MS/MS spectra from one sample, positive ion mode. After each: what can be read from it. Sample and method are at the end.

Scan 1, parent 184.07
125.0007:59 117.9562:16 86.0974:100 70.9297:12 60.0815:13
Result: Small ions: 60.0815 C3H10N+. Retention time: 33.4 min.

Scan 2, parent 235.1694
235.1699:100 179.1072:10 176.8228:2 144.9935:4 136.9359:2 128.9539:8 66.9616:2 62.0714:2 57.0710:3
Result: Small ions: 57.0710 C4H9+. Retention time: 34.1 min.

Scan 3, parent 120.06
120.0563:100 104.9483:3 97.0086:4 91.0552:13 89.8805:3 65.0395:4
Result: Not annotated. Retention time: 35.0 min.

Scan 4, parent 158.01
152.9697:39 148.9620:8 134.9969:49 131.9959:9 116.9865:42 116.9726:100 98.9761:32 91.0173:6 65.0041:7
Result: Reads as inorganic or metal-containing ion. Confidence 0.80. Retention time: 35.6 min.

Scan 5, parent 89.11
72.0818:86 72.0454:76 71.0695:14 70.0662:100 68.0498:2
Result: Small ions: 72.0818 C4H10N+. Retention time: 36.0 min.

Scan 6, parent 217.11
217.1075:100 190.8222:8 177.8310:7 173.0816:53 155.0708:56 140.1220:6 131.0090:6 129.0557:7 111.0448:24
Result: Small ions: 129.0557 C6H9O3+. Retention time: 36.1 min.

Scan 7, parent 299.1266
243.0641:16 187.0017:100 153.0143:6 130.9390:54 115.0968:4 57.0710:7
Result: Small ions: 57.0710 C4H9+. Retention time: 36.5 min.

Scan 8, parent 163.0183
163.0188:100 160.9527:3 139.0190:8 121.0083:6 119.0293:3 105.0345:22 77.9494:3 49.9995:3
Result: No annotation. Retention time: 36.7 min.

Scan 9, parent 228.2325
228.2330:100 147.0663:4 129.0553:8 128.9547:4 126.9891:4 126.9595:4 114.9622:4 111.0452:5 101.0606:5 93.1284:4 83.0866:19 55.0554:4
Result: Small ions: 83.0866 C6H11+. Retention time: 36.9 min.

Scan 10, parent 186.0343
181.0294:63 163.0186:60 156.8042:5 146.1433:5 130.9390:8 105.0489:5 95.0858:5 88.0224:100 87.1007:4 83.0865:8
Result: No confident match or formula. Retention time: 37.6 min.

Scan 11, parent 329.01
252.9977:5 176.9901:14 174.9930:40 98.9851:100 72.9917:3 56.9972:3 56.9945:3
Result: No annotation. Retention time: 37.9 min.

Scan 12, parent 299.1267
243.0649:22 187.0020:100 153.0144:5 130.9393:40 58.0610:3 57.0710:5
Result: Small ions: 57.0710 C4H9+. Retention time: 38.3 min.

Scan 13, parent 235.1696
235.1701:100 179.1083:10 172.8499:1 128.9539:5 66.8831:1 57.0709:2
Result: Small ions: 57.0709 C4H9+. Retention time: 38.3 min.

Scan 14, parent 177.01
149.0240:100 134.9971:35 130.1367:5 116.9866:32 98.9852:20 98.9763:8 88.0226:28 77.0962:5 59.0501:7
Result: Probably not a sample metabolite as such: calcium adduct ion, CaC7H7NO2+. Confidence 0.71. Retention time: 39.0 min.

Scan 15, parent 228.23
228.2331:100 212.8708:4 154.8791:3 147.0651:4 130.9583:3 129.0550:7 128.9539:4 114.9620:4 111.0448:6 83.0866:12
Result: Unassigned. Retention time: 39.1 min.

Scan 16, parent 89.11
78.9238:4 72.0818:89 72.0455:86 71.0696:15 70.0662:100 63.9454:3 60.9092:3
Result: Small ions: 72.0818 C4H10N+. Retention time: 39.8 min.

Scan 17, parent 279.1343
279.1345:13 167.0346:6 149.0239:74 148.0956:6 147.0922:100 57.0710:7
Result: Small ions: 147.0922 C9H11N2+, 57.0710 C4H9+. Retention time: 40.6 min.

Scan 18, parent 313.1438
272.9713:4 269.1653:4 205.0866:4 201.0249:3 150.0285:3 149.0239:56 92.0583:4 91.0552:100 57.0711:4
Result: Small ions: 91.0552 C7H7+. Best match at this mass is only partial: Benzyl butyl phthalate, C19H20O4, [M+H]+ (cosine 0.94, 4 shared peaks). Retention time: 40.7 min.

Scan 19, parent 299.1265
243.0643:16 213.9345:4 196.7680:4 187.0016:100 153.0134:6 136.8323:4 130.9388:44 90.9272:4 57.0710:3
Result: No confident match or formula. Retention time: 40.9 min.

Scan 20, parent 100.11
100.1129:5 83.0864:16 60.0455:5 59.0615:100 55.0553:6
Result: Unassigned. Retention time: 41.4 min.

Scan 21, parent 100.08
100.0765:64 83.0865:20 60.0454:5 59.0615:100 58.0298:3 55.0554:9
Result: No annotation. Retention time: 41.5 min.

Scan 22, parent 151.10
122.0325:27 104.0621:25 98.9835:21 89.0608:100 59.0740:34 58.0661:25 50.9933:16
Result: Small ions: 58.0661 C3H8N+. Retention time: 42.3 min.

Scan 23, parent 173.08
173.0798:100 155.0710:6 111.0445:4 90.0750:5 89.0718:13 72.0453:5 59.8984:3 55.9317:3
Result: Small ions: 155.0710 C8H11O3+. Retention time: 42.9 min.

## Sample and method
Organism: Geodermatophilaceae_bacterium
Mass spectrometer: Q Exactive
Preparation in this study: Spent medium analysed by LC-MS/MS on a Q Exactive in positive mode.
Method: Q Exactive, positive mode, LC-MS/MS
Treatment: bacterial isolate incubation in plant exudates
Material: spent medium
Strain: URHA0031
Study: Avena isolates exudates uptake
